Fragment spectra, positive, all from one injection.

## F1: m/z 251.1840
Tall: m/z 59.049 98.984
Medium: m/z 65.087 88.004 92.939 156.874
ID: Ion formula C12H27O5+; adduct and structure open. A better scan would help confirm this. Some main peaks are unassigned, so the spectrum may be mixed. The spectrum may be mixed. RT 1.3 min. Energy setting: 35.

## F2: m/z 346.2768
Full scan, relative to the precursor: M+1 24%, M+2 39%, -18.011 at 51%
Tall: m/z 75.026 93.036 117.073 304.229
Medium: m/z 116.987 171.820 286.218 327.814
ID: Precursor loses C3H6 to 304.229. Tentative formulas, best first: C19H40NO2S+ 0.18. RT 1.2 min. Energy setting: 35.

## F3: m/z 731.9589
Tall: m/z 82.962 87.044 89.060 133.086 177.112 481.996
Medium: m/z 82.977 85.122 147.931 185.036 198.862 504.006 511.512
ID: Unassigned. The spectrum may be mixed. RT 1.2 min. Energy setting: 35.

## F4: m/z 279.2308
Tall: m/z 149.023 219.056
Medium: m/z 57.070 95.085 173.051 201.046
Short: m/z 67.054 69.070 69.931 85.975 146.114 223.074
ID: Ion formula probably C18H31O2+. Another ion of the same compound would help confirm this. Some main peaks are unassigned, so the spectrum may be mixed. The spectrum may be mixed. RT 1.3 min. Energy setting: 35.

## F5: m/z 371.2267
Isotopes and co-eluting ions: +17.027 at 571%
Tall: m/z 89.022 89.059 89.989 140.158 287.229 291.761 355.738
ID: Ion formula C16H35O9+; adduct and structure open. A better scan would help confirm this. Some main peaks are unassigned, so the spectrum may be mixed. RT 1.3 min. Energy setting: 35.

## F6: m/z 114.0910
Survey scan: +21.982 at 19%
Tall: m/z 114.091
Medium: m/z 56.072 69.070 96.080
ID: Precursor loses H2O to 96.080, CH3NO to 69.070. Likely formula C6H11NO ([M+H]+, ion C6H12NO+). Confidence 0.82. RT 1.3 min. Energy setting: 35.
Possible structures for C6H11NO [M+H]+ (probability): Caprolactam, OC1=NCCCCC1 0.36; Cyclohexanone oxime, ON=C1CCCCC1 0.07; 5-propyl-4,5-dihydro-1,3-oxazole, CCCC1CN=CO1 0.07; not listed 0.50

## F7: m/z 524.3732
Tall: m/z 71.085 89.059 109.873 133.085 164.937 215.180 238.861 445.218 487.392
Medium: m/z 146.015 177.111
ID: No confident match or formula. The spectrum may be mixed. RT 1.3 min. Energy setting: 35.

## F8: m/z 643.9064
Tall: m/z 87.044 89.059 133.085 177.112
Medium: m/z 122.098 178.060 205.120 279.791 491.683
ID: Unknown. The spectrum may be mixed. RT 1.2 min. Energy setting: 35.

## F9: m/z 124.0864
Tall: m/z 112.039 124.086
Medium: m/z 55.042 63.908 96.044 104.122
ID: Ion formula probably C6H10N3+. The spectrum may be mixed. RT 1.3 min. Energy setting: 35.

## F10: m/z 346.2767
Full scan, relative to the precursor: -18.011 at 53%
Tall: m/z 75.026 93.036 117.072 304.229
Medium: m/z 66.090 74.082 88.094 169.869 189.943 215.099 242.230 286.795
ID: Precursor loses C3H6 to 304.229. Tentative formulas, best first: C19H40NO2S+ 0.12. RT 1.3 min. Energy setting: 35.

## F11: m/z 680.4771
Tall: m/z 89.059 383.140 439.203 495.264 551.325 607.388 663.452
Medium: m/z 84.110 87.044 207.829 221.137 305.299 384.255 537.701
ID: Tentatively Tris(2,4-di-tert-butylphenyl)phosphate, CC(C)(C)c1ccc(OP(=O)(Oc2ccc(C(C)(C)C)cc2C(C)(C)C)Oc2ccc(C(C)(C)C)cc2C(C)(C)C)c(C(C)(C)C)c1 (C42H63O4P, [M+NH4]+). Class: Organic phosphoric acids and derivatives. Confidence 0.50. RT 1.3 min. Energy setting: 35.
Possible structures for C42H63O4P [M+NH4]+ (probability): Tris(2,4-di-tert-butylphenyl)phosphate, CC(C)(C)c1ccc(OP(=O)(Oc2ccc(C(C)(C)C)cc2C(C)(C)C)Oc2ccc(C(C)(C)C)cc2C(C)(C)C)c(C(C)(C)C)c1 0.50; not listed 0.50

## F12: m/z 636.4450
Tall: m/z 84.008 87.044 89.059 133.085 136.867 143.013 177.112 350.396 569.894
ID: Tentative formulas, best first: C36H62NO8+ 0.63. Assuming C36H62NO8+: fragment formulas: 87.044 C4H7O2+, 84.008 C3H2NO2+. RT 1.3 min. Energy setting: 35.

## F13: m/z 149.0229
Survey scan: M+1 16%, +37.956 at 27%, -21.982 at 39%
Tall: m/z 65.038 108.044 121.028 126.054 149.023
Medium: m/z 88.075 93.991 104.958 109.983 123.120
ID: Precursor loses CO to 121.028. Ion formula C8H5O3+; adduct and structure open. Possibly formed in the source. RT 1.3 min. Energy setting: 35.

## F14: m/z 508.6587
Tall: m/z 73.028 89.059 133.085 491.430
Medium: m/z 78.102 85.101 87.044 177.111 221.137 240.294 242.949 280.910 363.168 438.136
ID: No annotation. The spectrum may be mixed. RT 1.2 min. Energy setting: 35.

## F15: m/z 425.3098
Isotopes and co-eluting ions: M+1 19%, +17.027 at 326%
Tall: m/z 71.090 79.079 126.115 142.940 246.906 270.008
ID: Ion formula probably C21H45O8+. A better scan would help confirm this. Some main peaks are unassigned, so the spectrum may be mixed. RT 1.3 min. Energy setting: 35.

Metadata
Species: Homo sapiens
Acquired on: Obitrap ID-X Tribrid
Study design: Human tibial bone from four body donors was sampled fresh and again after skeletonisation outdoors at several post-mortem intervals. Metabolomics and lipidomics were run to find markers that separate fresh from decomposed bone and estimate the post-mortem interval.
Clinical group: deceased body donor
Time: 2-10 days (fresh, pre-placement)
Method: HILIC, positive ESI, metabolomics
Decomposition stage: Fresh
Material: tibial bone
Project: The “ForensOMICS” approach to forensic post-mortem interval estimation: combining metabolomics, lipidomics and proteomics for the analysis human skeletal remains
